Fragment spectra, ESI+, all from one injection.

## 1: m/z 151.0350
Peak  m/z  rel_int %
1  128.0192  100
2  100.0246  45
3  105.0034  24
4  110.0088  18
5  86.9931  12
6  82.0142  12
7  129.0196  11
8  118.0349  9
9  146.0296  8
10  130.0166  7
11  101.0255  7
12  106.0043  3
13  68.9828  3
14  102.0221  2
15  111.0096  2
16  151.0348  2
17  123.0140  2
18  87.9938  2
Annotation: Probably not a sample metabolite as such: magnesium adduct ion, MgC5H7N2O2+. Estimated probability 0.79. tR 3.1 min.

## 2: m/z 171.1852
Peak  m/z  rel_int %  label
1  100.1123  100  C6H14N+
2  142.1462  20
3  148.9768  10
4  89.0713  9
5  128.1432  8  C8H18N+
6  130.9663  7
7  101.1156  6
8  171.1852  6  precursor
9  72.0813  6  C4H10N+
10  113.1072  5  C6H13N2+
11  72.0449  5
12  88.9529  4
13  149.9400  3
14  109.1013  3
15  83.0860  2
16  131.9296  2
17  130.0080  2
18  143.1495  2
Annotation: Likely formula C10H22N2 ([M+H]+, ion C10H23N2+). Estimated probability 0.89. tR 3.2 min.
Candidates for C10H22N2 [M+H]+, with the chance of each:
- N,N,N',N'-tetraethylethene-1,2-diamine, CCN(C=CN(CC)CC)CC: 17%
- none of these: 83%

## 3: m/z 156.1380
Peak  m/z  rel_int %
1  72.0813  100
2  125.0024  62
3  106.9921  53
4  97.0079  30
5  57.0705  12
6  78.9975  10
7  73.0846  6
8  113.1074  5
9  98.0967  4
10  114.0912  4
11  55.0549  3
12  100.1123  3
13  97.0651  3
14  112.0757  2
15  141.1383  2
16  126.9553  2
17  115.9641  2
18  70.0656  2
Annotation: Likely formula C9H17NO ([M+H]+, ion C9H18NO+). Some main peaks are unassigned, so the spectrum may be mixed. tR 3.2 min.

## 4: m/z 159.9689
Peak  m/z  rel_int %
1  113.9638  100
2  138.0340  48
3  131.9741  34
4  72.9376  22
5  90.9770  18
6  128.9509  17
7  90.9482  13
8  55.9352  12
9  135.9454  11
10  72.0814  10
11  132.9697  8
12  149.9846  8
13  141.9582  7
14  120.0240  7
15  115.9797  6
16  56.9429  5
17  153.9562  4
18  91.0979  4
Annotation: Likely inorganic or metal-containing ion. Estimated probability 0.80. tR 3.2 min.

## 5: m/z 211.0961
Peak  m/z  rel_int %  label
1  149.0595  100  C9H9O2+ (*CCOC(=O)c1ccccc1)
2  105.0336  54  C7H5O+ benzoyl
3  107.0856  40  C8H11+
4  80.9482  38
5  82.9453  26
6  135.1168  17
7  71.0497  15  C4H7O+
8  167.1540  14
9  150.0627  12
10  105.0701  11  C8H9+
11  141.1383  11
12  95.0859  11  C7H11+
13  88.0762  10
14  175.1480  10
15  193.1585  9
16  95.0494  8  C6H7O+
17  126.1276  8
18  83.0219  8
Annotation: Likely 2-(2-Hydroxyethoxy)ethyl benzoate, O=C(OCCOCCO)c1ccccc1 (C11H14O4, [M+H]+). Estimated probability 0.75. tR 3.2 min.
Candidates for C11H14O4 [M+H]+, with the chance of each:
- 2-(2-Hydroxyethoxy)ethyl benzoate, O=C(OCCOCCO)c1ccccc1: 75%
- none of these: 25%

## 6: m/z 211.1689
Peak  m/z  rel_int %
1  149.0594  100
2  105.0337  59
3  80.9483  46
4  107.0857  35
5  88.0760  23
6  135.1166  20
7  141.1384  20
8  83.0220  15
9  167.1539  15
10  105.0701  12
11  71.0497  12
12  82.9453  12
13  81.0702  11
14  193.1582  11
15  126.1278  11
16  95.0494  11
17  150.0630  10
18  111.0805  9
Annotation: Likely formula C13H22O2 ([M+H]+, ion C13H23O2+). Some main peaks are unassigned, so the spectrum may be mixed. tR 3.2 min.

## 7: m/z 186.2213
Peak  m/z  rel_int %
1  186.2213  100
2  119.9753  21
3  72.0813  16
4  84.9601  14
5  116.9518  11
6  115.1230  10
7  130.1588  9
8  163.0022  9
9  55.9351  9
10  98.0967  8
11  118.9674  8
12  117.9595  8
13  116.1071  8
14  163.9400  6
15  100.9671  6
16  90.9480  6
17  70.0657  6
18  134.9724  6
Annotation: Ion formula probably C12H28N+. tR 3.2 min.

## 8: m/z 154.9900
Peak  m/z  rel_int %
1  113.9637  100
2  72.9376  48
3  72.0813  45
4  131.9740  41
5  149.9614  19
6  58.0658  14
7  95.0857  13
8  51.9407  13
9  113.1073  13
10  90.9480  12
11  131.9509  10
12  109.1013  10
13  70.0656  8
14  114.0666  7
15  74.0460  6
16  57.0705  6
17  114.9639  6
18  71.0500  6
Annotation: Probably not a sample metabolite as such: iron adduct ion, FeC4H7N2O+. Estimated probability 0.94. tR 3.2 min.

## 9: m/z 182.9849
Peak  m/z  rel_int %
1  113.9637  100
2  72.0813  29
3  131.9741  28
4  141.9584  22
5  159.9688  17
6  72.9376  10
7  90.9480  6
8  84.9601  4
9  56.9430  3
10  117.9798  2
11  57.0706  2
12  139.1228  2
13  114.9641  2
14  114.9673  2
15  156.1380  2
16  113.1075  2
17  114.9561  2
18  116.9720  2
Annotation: Probably not a sample metabolite as such: iron adduct ion, FeC5H7N2O2+. Estimated probability 0.82. tR 3.2 min.

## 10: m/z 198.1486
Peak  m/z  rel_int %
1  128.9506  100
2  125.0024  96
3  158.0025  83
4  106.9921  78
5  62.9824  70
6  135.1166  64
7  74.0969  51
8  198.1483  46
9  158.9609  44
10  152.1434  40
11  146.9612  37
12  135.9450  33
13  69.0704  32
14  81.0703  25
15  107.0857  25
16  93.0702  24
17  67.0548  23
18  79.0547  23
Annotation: Ion formula probably C11H20NO2+. This scan alone may not settle the call. Some main peaks are unassigned, so the spectrum may be mixed. tR 3.2 min.

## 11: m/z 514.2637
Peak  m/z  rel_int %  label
1  303.1945  100  C19H27O3+
2  257.1895  95  C18H25O+
3  285.1841  44  C19H25O2+
4  304.1982  28
5  141.0178  24  C6H5O4+
6  239.1791  23  C18H23+
7  258.1927  23
8  321.2058  17  C19H29O4+
9  162.0909  14  C10H12NO+
10  199.1479  13  C15H19+
11  159.1164  12  C12H15+
12  117.0700  12  C9H9+
13  286.1874  12
14  227.1431  11  C16H19O+
15  497.7808  9
16  81.0705  8  C6H9+
17  336.2219  8
18  237.9172  8
Annotation: Likely formula C25H36O10 ([M+NH4]+, ion C25H40NO10+). This scan alone may not settle the call. Estimated probability 0.91. tR 3.2 min.
Candidates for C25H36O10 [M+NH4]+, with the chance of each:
- Atractyligenin 2-glucuronide, C=C1C2CCC3C4(C)CC(OC5OC(C(=O)O)C(O)C(O)C5O)CC(C(=O)O)C4CCC3(C2)C1O: 21%
- none of these: 79%

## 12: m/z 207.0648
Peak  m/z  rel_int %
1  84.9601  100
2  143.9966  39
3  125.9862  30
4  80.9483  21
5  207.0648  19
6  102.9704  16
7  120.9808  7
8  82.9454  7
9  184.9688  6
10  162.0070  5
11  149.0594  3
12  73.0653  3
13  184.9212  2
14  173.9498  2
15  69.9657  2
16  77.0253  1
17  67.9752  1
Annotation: Probably not a sample metabolite as such: calcium adduct ion, CaC5H15N2O4+. Estimated probability 0.91. tR 3.3 min.

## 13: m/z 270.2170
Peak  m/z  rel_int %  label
1  210.1848  100  C13H24NO+
2  227.2114  25  C13H27N2O+
3  211.1880  17
4  135.0025  15
5  80.9484  5
6  81.0703  5  C6H9+
7  95.0858  4  C7H11+
8  109.1011  4
9  93.0704  3
10  82.9454  3
11  61.9700  2
12  133.1009  2
13  69.0705  2
14  67.0546  2
15  61.9850  2
Annotation: Likely formula C14H27N3O2 ([M+H]+, ion C14H28N3O2+). Estimated probability 0.89. tR 3.3 min.

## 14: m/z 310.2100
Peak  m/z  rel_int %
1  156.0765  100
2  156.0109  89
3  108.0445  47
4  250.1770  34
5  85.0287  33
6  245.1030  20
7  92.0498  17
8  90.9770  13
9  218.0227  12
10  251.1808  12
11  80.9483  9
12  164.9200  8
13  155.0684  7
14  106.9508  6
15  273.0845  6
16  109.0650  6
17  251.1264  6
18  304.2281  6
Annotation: By mass alone: 109.0650 C7H9O+, 108.0445 C6H6NO+, 92.0498 C6H6N+, 85.0287 C4H5O2+. Formula: undetermined. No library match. tR 3.3 min.

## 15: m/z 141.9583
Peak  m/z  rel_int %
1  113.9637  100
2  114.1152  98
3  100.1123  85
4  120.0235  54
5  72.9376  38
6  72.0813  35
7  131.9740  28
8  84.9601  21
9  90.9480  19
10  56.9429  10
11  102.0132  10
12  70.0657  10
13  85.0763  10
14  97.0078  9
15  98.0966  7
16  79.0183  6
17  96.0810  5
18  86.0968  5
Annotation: Probably not a sample metabolite as such: iron adduct ion, FeC3H4NO2+. Estimated probability 0.97. tR 3.3 min.

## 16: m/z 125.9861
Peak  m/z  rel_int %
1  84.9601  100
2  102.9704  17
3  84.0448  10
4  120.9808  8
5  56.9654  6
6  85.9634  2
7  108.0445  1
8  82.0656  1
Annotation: Probably not a sample metabolite as such: calcium adduct ion, CaC3H4NO2+. Estimated probability 0.65. tR 3.3 min.

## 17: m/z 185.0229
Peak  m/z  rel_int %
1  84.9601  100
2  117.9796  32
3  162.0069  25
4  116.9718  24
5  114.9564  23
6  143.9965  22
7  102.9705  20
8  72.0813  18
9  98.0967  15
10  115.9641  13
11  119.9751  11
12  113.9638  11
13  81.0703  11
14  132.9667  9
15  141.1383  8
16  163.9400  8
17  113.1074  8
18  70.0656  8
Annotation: Likely inorganic or metal-containing ion. Estimated probability 0.80. tR 3.3 min.

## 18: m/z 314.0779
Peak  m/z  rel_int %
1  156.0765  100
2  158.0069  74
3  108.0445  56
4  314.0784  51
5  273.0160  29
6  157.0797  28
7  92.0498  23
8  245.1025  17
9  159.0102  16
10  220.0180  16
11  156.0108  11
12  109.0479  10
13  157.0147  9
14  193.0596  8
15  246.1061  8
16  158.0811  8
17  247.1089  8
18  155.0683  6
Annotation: By mass alone: 156.0765 C6H10N3O2+, 108.0445 C6H6NO+, 92.0498 C6H6N+. Formula: undetermined. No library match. tR 3.4 min.

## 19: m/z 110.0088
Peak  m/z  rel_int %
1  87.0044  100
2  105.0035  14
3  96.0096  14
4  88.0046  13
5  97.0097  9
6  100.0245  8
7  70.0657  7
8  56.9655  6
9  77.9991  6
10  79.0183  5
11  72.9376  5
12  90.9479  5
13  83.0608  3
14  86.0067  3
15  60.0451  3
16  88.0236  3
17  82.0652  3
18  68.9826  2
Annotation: Probably not a sample metabolite as such: magnesium adduct ion, MgC3H4NO2+. Estimated probability 0.94. tR 3.4 min.

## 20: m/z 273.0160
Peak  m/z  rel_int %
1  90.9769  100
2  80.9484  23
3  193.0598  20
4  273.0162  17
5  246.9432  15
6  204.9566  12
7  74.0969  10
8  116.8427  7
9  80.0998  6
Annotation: Likely inorganic or metal-containing ion. Estimated probability 0.65. tR 3.4 min.

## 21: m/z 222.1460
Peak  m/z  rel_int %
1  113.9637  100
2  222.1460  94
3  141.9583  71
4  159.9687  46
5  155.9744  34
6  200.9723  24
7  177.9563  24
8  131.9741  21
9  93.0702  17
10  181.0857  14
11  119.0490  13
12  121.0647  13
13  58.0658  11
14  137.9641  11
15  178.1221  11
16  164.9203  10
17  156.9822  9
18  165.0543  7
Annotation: The ion is C11H21NNaO2+. Another ion of the same compound would help confirm this. Some main peaks are unassigned, so the spectrum may be mixed. tR 3.4 min.

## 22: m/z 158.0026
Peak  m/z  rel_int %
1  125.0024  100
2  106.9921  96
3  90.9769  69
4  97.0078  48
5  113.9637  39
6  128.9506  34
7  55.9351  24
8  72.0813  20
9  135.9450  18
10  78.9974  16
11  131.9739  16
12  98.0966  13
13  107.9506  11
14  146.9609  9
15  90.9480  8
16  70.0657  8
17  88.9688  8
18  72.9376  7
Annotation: Formula: undetermined. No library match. tR 3.4 min.

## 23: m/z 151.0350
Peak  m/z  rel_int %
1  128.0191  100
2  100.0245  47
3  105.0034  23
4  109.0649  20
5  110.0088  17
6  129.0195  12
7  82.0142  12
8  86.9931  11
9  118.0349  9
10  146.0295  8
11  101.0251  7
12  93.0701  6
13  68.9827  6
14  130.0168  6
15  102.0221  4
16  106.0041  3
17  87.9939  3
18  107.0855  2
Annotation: Probably not a sample metabolite as such: magnesium adduct ion, MgC5H7N2O2+. Estimated probability 0.79. tR 3.5 min.

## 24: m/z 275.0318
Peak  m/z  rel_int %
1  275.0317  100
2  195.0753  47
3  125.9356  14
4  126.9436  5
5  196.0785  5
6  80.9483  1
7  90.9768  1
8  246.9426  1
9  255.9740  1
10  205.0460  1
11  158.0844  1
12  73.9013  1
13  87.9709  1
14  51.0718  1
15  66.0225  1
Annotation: Likely inorganic or metal-containing ion. This scan alone may not settle the call. Estimated probability 0.78. tR 3.5 min.

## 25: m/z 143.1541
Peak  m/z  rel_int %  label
1  100.1123  100  C6H14N+
2  84.9601  74
3  114.1152  68
4  120.0236  43
5  121.9661  41
6  72.0813  30  C4H10N+
7  102.9705  17
8  143.1540  12  precursor
9  98.0965  9  C6H12N+
10  103.9558  8
11  97.0079  6
12  85.0765  6  C4H9N2+
13  115.1186  6
14  101.1158  5
15  102.0133  5
16  122.0193  5
17  120.9809  5
18  98.0602  5
Annotation: Likely formula C8H18N2 ([M+H]+, ion C8H19N2+). Estimated probability 0.73. tR 3.5 min.

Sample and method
Sample origin: Homo sapiens
Mass spectrometer: Q Exactive
Material: blood plasma
Title: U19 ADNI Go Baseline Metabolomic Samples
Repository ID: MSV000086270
